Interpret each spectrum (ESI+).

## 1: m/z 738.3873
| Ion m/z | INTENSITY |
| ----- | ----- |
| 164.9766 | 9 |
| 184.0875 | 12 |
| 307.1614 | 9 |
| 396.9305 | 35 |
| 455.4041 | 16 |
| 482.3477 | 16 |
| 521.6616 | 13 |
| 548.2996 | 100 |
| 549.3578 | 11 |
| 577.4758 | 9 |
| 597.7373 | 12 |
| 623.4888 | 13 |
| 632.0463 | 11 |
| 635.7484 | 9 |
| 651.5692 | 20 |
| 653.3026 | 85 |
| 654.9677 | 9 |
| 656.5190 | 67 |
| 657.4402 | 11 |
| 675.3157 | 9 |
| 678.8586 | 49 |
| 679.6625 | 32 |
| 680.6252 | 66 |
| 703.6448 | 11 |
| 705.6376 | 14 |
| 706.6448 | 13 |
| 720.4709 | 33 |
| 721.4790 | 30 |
Best ion formula, uncertain: C42H57KN3O6+. This ion alone may not settle the call. Retention time: 10.8 min.

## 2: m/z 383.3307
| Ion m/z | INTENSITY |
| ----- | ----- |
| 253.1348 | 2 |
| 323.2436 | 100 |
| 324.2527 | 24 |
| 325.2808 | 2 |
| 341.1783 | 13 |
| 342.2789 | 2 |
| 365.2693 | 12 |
Best ion formula, uncertain: C27H43O+. This scan alone may not settle the call. Much of the strong signal is not assigned to this ion. Retention time: 11.1 min.

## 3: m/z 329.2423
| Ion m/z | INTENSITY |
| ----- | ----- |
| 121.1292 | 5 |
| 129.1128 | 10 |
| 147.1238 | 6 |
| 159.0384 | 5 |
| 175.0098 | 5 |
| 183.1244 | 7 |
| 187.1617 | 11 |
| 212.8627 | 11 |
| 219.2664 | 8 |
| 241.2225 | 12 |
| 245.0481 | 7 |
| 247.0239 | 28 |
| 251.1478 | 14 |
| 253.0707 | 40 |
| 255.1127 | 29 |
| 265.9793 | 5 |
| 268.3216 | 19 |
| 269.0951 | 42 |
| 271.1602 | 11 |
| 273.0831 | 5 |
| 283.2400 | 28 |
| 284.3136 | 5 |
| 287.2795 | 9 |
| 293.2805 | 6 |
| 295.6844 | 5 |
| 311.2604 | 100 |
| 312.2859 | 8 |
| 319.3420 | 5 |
By mass alone: 129.1128 C5H13N4+. Retention time: 11.2 min.

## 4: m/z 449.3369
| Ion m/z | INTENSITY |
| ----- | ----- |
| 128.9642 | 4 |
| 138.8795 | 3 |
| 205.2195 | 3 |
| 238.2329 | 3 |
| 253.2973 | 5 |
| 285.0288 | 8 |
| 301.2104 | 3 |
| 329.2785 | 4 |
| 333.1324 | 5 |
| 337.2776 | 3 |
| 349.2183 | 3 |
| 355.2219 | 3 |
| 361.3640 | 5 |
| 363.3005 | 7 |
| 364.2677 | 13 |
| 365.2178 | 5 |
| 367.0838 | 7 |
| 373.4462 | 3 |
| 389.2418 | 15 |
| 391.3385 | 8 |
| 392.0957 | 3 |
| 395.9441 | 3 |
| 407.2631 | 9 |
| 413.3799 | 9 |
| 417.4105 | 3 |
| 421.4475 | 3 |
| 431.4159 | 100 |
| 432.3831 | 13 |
Best ion formula, uncertain: C26H45N2O4+. This scan alone may not settle the call. Much of the strong signal is not assigned to this ion. Retention time: 11.3 min.

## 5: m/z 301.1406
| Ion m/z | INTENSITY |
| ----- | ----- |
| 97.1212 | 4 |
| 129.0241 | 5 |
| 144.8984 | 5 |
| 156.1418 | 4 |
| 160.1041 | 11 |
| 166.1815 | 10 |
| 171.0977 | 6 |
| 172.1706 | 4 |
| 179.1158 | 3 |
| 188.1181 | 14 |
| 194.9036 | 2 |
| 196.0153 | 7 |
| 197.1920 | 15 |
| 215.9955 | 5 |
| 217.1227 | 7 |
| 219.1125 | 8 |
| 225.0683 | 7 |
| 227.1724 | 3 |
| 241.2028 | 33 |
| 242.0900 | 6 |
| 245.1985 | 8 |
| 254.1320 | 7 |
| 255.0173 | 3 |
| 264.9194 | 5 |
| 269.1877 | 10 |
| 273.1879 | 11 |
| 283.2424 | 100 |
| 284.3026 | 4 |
Best ion formula, uncertain: C16H22NaO4+. This scan alone may not settle the call. Much of the strong signal is not assigned to this ion. Retention time: 11.3 min.

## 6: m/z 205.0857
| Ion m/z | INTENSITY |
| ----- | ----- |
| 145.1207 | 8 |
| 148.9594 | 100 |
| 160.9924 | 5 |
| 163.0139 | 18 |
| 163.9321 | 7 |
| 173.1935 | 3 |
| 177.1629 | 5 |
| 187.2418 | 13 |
Best ion formula, uncertain: C12H13O3+. This scan alone may not settle the call. Much of the strong signal is not assigned to this ion. Retention time: 11.3 min.

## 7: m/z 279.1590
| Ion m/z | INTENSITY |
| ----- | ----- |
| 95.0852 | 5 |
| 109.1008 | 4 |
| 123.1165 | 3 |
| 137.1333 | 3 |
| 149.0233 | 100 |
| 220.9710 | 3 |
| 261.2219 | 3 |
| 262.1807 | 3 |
Tentatively Dibutyl phthalate, CCCCOC(=O)c1ccccc1C(=O)OCCCC or a related isomer (C16H22O4, [M+H]+). Likely class: Benzene and substituted derivatives. Retention time: 11.3 min.
Peak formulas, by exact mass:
- 149.0233 C8H5O3+
- 109.1008 C8H13+
- 95.0852 C7H11+
Chance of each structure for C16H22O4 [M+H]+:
- Dibutyl phthalate, CCCCOC(=O)c1ccccc1C(=O)OCCCC: 0.51
- Diisobutyl phthalate, CC(C)COC(=O)c1ccccc1C(=O)OCC(C)C: 0.07
- MEHP, CCCCC(CC)COC(=O)c1ccccc1C(=O)O: 0.05
- none of these: 0.37

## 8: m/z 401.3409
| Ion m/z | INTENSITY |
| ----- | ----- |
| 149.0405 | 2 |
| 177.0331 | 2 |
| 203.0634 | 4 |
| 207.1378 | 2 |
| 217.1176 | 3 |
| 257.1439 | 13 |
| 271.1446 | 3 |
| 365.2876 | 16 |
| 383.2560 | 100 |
Ion formula C27H45O2+; adduct and structure open. This scan alone may not settle the call. Much of the strong signal is not assigned to this ion. Retention time: 11.5 min.

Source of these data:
Instrument: LTQ Velos ETD
Run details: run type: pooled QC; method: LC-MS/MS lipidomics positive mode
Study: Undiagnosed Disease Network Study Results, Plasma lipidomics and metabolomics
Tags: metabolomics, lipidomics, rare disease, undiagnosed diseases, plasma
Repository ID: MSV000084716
